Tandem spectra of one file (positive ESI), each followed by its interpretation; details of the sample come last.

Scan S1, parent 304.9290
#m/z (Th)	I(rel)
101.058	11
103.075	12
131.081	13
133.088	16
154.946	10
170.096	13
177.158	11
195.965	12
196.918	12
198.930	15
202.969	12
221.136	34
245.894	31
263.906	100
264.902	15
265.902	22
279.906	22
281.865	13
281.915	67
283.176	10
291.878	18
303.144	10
Not annotated. Elutes at 1.9 min.

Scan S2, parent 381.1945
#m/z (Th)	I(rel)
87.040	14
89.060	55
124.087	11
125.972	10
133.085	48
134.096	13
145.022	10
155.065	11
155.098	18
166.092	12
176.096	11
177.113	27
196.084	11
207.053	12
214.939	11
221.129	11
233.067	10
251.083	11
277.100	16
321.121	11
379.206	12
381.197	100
Unknown. Elutes at 2.4 min.

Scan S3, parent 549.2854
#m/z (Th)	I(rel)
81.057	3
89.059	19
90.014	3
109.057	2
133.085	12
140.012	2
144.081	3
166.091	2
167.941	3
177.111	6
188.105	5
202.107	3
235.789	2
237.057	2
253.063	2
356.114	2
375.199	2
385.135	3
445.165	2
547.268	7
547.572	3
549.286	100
Ion formula probably C24H46NaO12+. This ion alone may not settle the call. Elutes at 2.6 min.
Peak assignments: m/z 89.059 C4H9O2+; m/z 133.085 C6H13O3+; m/z 177.111 C8H17O4+; m/z 237.057 C6H14NaO8+; m/z 385.135 C14H25O12+ (loss of C10H21Na); m/z 549.286 precursor

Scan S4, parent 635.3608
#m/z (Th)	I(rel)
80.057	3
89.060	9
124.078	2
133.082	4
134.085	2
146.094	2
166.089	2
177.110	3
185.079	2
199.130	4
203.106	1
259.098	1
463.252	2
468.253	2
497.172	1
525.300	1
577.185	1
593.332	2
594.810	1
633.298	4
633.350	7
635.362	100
Not annotated. Elutes at 2.8 min.

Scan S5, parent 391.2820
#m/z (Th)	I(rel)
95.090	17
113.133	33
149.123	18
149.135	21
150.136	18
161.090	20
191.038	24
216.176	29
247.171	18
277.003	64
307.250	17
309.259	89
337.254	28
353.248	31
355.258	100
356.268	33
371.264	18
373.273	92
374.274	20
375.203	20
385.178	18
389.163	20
Ion formula C24H39O4+; adduct and structure open. A better scan would help confirm this. Much of the strong signal is not assigned to this ion. Elutes at 3.6 min.

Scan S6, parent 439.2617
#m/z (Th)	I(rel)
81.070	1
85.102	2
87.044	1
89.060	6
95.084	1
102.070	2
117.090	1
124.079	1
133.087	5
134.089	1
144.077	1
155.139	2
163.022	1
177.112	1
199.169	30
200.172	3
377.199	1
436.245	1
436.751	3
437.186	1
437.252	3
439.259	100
Unassigned. Elutes at 3.7 min.

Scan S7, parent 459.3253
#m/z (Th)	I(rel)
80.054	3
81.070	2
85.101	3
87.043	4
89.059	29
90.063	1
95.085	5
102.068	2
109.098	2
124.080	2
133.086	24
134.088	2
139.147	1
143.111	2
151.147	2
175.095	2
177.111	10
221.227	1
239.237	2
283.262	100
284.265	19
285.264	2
Unassigned. Elutes at 5.3 min.

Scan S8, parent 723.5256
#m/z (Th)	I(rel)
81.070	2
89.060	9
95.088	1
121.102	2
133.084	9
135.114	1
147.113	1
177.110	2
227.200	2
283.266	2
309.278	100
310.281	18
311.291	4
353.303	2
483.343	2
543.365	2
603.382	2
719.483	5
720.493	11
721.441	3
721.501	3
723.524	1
Ion formula probably C38H75O12+. This ion alone may not settle the call. Elutes at 5.7 min.
Peak assignments: m/z 89.060 C4H9O2+; m/z 309.278 C20H37O2+; m/z 723.524 precursor

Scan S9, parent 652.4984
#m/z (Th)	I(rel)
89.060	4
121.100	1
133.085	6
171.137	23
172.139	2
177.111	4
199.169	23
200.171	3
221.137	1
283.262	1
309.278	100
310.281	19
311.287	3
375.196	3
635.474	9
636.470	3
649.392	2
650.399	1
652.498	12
Formula candidates: C34H70NO10+ 0.75. If right, neutral C34H66O10, [M+NH4]+. Under C34H70NO10+: fragment formulas: 635.474 C34H67O10+, 309.278 C20H37O2+, 199.169 C12H23O2+, 171.137 C10H19O2+. Elutes at 5.8 min.

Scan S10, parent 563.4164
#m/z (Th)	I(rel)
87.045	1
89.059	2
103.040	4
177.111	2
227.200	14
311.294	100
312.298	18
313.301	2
[M+H]+ of C30H58O9; probably CCCCCCCCCCCCCCCCCC(=O)OCCOCCOCCOCCOCCOCC(=O)O or a near isomer. Class: Carboxylic acids and derivatives. Elutes at 6.5 min.
Structure candidates for C30H58O9 [M+H]+, most likely first: CCCCCCCCCCCCCCCCCC(=O)OCCOCCOCCOCCOCCOCC(=O)O, p=72%; none of these, p=28%
Peak assignments: m/z 227.200 C14H27O2+; m/z 311.294 C20H39O2+

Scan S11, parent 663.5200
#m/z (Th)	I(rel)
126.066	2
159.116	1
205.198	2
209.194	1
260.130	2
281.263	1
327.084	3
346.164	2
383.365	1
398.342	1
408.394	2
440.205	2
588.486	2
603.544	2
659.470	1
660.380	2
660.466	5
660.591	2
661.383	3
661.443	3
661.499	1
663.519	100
Losses from the precursor: C2H5NO2 to 588.486. Elutes at 9.1 min.

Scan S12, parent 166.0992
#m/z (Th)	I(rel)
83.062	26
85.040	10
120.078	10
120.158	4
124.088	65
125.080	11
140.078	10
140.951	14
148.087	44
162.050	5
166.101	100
Losses from the precursor: C2H2O to 124.088. Elutes at 10.1 min.

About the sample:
Organism: Homo sapiens
Acquired on: maXis
Study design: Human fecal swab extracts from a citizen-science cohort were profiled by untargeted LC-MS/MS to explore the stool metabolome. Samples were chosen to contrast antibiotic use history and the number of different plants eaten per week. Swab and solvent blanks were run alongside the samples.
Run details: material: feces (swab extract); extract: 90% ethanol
Study: AMG 500 09202016
Tags: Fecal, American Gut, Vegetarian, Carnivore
